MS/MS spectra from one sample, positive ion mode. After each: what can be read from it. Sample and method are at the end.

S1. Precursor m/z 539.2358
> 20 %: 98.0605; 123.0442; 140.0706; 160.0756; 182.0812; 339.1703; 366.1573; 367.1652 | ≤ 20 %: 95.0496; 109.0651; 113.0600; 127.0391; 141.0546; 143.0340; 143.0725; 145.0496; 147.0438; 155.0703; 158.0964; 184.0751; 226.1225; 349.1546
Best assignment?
By mass alone: 160.0756 C10H10NO+, 158.0964 C11H12N+, 155.0703 C8H11O3+, 145.0496 C6H9O4+, 143.0340 C6H7O4+, 141.0546 C7H9O3+, 140.0706 C7H10NO2+, 127.0391 C6H7O3+, 123.0442 C7H7O2+, 113.0600 C6H9O2+, 109.0651 C7H9O+, 98.0605 C5H8NO+, 95.0496 C6H7O+. RT 12.3 min.

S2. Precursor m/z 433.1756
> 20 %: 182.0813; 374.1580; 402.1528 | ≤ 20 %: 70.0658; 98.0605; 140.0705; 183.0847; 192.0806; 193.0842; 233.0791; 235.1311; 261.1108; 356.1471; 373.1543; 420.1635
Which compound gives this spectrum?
By mass alone: 140.0705 C7H10NO2+, 98.0605 C5H8NO+. RT 12.4 min.

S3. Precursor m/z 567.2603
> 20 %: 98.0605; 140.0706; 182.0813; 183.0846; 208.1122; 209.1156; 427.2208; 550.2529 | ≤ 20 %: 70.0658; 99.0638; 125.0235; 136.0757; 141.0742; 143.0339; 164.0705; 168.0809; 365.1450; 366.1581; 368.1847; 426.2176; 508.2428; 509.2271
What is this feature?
By mass alone: 143.0339 C6H7O4+, 140.0706 C7H10NO2+, 136.0757 C8H10NO+, 125.0235 C6H5O3+, 98.0605 C5H8NO+. RT 12.4 min.

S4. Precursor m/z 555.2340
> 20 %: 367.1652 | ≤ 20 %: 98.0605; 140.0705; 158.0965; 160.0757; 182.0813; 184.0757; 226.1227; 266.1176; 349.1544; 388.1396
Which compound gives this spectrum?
By mass alone: 160.0757 C10H10NO+, 158.0965 C11H12N+. RT 12.1 min.

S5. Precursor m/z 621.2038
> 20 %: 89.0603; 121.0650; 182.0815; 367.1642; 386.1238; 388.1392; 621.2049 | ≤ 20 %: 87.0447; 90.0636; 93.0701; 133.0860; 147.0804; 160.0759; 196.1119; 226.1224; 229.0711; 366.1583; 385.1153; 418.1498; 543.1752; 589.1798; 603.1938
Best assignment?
Precursor loses CH4O to 589.1798. By mass alone: 147.0804 C10H11O+, 133.0860 C6H13O3+, 121.0650 C8H9O+, 93.0701 C7H9+, 89.0603 C4H9O2+, 87.0447 C4H7O2+. Often a marker: 133.0860 (polyethylene glycol unit), 89.0603 (polyethylene glycol unit); isomers are possible. Candidate ion formulas, none certain: C27H33N4O13+ 0.08. RT 12.2 min.

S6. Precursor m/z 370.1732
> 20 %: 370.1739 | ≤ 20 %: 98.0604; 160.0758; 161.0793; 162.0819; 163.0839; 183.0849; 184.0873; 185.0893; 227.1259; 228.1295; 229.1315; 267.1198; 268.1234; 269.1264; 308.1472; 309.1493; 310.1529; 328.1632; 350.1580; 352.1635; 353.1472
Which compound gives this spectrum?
Precursor loses NH3 to 353.1472, H2O to 352.1635, C2H2O to 328.1632, C2H4O2 to 310.1529. By mass alone: 160.0758 C10H10NO+, 98.0604 C5H8NO+. RT 12.1 min.

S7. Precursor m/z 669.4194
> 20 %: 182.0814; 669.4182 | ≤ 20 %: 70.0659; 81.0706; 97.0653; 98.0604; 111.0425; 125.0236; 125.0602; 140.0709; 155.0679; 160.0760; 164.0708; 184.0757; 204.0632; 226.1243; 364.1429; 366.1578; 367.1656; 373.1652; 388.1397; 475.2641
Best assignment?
By mass alone: 140.0709 C7H10NO2+, 125.0602 C7H9O2+, 125.0236 C6H5O3+, 98.0604 C5H8NO+, 97.0653 C6H9O+. RT 12.3 min.

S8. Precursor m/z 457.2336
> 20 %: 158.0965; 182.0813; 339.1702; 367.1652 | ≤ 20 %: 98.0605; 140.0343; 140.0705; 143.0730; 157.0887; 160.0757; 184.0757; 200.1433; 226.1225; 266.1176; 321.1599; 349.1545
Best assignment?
Candidate ion formulas, none certain: C25H33N2O6+ 0.71. Top candidate: [M+H]+ of C25H32N2O6. If C25H33N2O6+: fragments: 367.1652 C21H23N2O4+, 339.1702 C20H23N2O3+, 321.1599 C20H21N2O2+, 266.1176 C17H16NO2+, 226.1225 C15H16NO+, 200.1433 C14H18N+, 184.0757 C12H10NO+, 182.0813 C9H12NO3+, 160.0757 C10H10NO+, 158.0965 C11H12N+, 140.0705 C7H10NO2+, 140.0343 C6H6NO3+, 98.0605 C5H8NO+. RT 12.1 min.

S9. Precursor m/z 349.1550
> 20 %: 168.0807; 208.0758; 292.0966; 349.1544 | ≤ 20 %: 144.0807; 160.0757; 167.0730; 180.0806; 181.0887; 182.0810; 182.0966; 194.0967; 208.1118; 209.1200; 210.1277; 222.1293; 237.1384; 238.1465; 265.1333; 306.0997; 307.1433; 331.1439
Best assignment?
Tentative composition C21H21N2O3+. This ion alone may not settle the call. (p = 0.59). RT 12.4 min.
Fragment ions: 349.1544 C21H21N2O3+ precursor; 331.1439 C21H19N2O2+ (H2O lost); 292.0966 C18H14NO3+ (C3H7N lost); 265.1333 C17H17N2O+ (C4H4O2 lost); 237.1384 C16H17N2+; 210.1277 C15H16N+; 208.1118 C15H14N+; 208.0758 C14H10NO+; 194.0967 C14H12N+; 182.0966 C13H12N+; 182.0810 C9H12NO3+; 180.0806 C13H10N+; 168.0807 C12H10N+; 167.0730 C12H9N+•; 160.0757 C10H10NO+; 144.0807 C10H10N+

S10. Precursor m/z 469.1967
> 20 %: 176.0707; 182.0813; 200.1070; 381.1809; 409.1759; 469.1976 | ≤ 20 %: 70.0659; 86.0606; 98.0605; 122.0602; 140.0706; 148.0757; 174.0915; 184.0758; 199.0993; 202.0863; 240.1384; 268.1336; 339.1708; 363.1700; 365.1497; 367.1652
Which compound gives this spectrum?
Tentative composition C25H29N2O7+. (p = 0.63). RT 12.2 min.
Fragment ions: 469.1976 C25H29N2O7+ precursor; 409.1759 C23H25N2O5+ (C2H4O2 lost); 381.1809 C22H25N2O4+ (C3H4O3 lost); 367.1652 C21H23N2O4+; 365.1497 C21H21N2O4+; 363.1700 C22H23N2O3+; 339.1708 C20H23N2O3+; 268.1336 C17H18NO2+; 240.1384 C16H18NO+; 202.0863 C12H12NO2+; 200.1070 C13H14NO+; 184.0758 C12H10NO+; 182.0813 C9H12NO3+; 176.0707 C10H10NO2+; 174.0915 C11H12NO+; 148.0757 C9H10NO+; 140.0706 C7H10NO2+; 122.0602 C7H8NO+; 98.0605 C5H8NO+; 86.0606 C4H8NO+; 70.0659 C4H8N+

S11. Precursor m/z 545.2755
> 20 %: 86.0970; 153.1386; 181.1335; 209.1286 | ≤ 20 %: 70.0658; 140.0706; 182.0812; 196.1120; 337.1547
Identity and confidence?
By mass alone: 153.1386 C9H17N2+, 86.0970 C5H12N+. Candidate ion formulas, none certain: C31H37N4O5+ 0.11. RT 12.4 min.

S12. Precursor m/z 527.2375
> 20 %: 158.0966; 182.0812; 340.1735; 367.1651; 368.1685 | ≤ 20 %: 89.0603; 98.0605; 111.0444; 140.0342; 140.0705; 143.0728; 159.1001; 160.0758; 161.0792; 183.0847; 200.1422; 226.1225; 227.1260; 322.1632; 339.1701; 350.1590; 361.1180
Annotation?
By mass alone: 160.0758 C10H10NO+, 158.0966 C11H12N+, 140.0705 C7H10NO2+, 140.0342 C6H6NO3+, 111.0444 C6H7O2+, 98.0605 C5H8NO+, 89.0603 C4H9O2+. RT 12.2 min.

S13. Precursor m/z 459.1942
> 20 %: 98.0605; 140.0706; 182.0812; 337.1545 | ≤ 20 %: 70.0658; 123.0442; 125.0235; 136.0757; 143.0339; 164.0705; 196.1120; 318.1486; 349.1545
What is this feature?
By mass alone: 143.0339 C6H7O4+, 140.0706 C7H10NO2+, 136.0757 C8H10NO+, 125.0235 C6H5O3+, 123.0442 C7H7O2+, 98.0605 C5H8NO+. Candidate ion formulas, none certain: C24H31N2O5S+ 0.14. RT 12.2 min.

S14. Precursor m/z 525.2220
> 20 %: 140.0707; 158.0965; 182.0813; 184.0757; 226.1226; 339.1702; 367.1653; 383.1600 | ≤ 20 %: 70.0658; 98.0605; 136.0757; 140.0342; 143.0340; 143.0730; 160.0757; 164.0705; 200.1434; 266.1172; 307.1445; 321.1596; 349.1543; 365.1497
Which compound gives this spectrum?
By mass alone: 160.0757 C10H10NO+, 158.0965 C11H12N+, 143.0340 C6H7O4+, 140.0707 C7H10NO2+, 140.0342 C6H6NO3+, 136.0757 C8H10NO+, 98.0605 C5H8NO+. RT 12.1 min.

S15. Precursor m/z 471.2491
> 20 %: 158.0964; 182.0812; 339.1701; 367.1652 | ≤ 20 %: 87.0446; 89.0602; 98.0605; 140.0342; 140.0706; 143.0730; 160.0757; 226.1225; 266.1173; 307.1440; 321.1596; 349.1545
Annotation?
Candidate ion formulas, none certain: C26H35N2O6+ 0.72. If C26H35N2O6+: fragments: 367.1652 C21H23N2O4+, 339.1701 C20H23N2O3+, 321.1596 C20H21N2O2+, 307.1440 C19H19N2O2+, 266.1173 C17H16NO2+, 226.1225 C15H16NO+, 182.0812 C9H12NO3+, 160.0757 C10H10NO+, 158.0964 C11H12N+, 140.0706 C7H10NO2+, 140.0342 C6H6NO3+, 98.0605 C5H8NO+, 87.0446 C4H7O2+. RT 12.3 min.

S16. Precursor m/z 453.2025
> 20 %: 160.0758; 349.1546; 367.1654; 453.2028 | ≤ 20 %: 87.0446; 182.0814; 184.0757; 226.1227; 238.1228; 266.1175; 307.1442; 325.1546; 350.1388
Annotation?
By mass alone: 160.0758 C10H10NO+, 87.0446 C4H7O2+. Candidate ion formulas, none certain: C25H29N2O6+ 0.36. RT 12.2 min.

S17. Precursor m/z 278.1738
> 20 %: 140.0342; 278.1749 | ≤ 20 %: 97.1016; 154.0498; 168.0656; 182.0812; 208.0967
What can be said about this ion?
[M+H]+ of C16H23NO3; best candidate, uncertain: CC1CC(C)C2c3c(ccn(O)c3=O)OC(C)C2(C)C1. (p = 0.54). RT 12.1 min.
Fragment ions: 278.1749 C16H24NO3+ precursor; 208.0967 C11H14NO3+ (C5H10 lost); 182.0812 C9H12NO3+ (C7H12 lost); 168.0656 C8H10NO3+; 154.0498 C7H8NO3+; 140.0342 C6H6NO3+; 97.1016 C7H13+
Structure candidates for C16H23NO3 [M+H]+, most likely first: CC1CC(C)C2c3c(ccn(O)c3=O)OC(C)C2(C)C1, p=0.54; C=CCC1CC(C)CC(C)C1c1c(O)ccn(O)c1=O, p=0.10; Cordypyridone B, C=CC1(C)CC(C)CC(C)C1c1c(O)ccn(O)c1=O, p=0.09; Hypocrellutin A, CC1CC(C)C2c3c(ccn(O)c3=O)OC(C)(C1)C2C, p=0.09; Methyl pyridoxatin, C=CC1CC(C)CC(C)C1c1c(O)ccn(OC)c1=O, p=0.04; none of these, p=0.14

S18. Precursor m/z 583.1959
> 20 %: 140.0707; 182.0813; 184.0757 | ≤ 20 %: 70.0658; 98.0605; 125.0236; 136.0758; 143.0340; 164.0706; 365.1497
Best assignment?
By mass alone: 143.0340 C6H7O4+, 140.0707 C7H10NO2+, 136.0758 C8H10NO+, 125.0236 C6H5O3+, 98.0605 C5H8NO+. Candidate ion formulas, none certain: C26H35N2O11S+ 0.15. RT 12.3 min.

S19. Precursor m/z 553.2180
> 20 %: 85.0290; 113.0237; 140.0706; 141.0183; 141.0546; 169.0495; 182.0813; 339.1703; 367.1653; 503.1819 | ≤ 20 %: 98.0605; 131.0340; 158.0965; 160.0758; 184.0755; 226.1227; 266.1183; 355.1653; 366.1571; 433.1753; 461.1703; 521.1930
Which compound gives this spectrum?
Precursor loses CH4O to 521.1930. Candidate ion formulas, none certain: C29H33N2O9+ 0.76. Top candidate: [M+H]+ of C29H32N2O9. If C29H33N2O9+: main product ions: 521.1930 C28H29N2O8+, 503.1819 C28H27N2O7+, 367.1653 C21H23N2O4+, 355.1653 C20H23N2O4+, 339.1703 C20H23N2O3+, 266.1183 C17H16NO2+, 226.1227 C15H16NO+, 184.0755 C12H10NO+, 182.0813 C9H12NO3+, 169.0495 C8H9O4+, 160.0758 C10H10NO+, 158.0965 C11H12N+, 141.0546 C7H9O3+, 141.0183 C6H5O4+, 140.0706 C7H10NO2+, 131.0340 C5H7O4+, 113.0237 C5H5O3+, 98.0605 C5H8NO+, 85.0290 C4H5O2+. RT 12.3 min.

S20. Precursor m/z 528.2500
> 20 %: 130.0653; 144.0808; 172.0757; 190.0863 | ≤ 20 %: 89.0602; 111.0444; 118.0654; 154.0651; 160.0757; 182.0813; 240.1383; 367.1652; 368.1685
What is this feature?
By mass alone: 172.0757 C11H10NO+, 160.0757 C10H10NO+, 144.0808 C10H10N+, 130.0653 C9H8N+, 118.0654 C8H8N+, 89.0602 C4H9O2+. Often a marker: 130.0653 (indole methylene); isomers are possible. RT 12.3 min.

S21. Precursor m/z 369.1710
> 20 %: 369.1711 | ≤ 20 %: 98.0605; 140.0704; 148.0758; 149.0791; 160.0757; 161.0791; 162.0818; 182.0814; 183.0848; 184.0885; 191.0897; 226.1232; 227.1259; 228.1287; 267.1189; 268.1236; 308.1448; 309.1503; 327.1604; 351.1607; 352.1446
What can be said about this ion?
Precursor loses NH3 to 352.1446, H2O to 351.1607, C2H2O to 327.1604, C2H4O2 to 309.1503. By mass alone: 160.0757 C10H10NO+, 140.0704 C7H10NO2+, 98.0605 C5H8NO+. RT 12.1 min.

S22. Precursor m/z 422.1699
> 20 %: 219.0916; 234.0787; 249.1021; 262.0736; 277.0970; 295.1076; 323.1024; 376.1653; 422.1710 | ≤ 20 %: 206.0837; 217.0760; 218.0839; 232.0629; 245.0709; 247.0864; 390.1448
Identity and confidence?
Precursor loses CH4O to 390.1448, CH2O2 to 376.1653, C8H13NO5 to 219.0916. RT 12.1 min.

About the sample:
Source given for the study: Streptomyces
Mass spectrometer: Q Exactive
Study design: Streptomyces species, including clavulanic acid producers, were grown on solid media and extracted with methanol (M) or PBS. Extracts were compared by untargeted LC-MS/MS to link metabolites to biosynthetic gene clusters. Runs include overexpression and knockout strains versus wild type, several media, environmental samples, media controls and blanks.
Extract: methanol
Genotype: wild type
Title: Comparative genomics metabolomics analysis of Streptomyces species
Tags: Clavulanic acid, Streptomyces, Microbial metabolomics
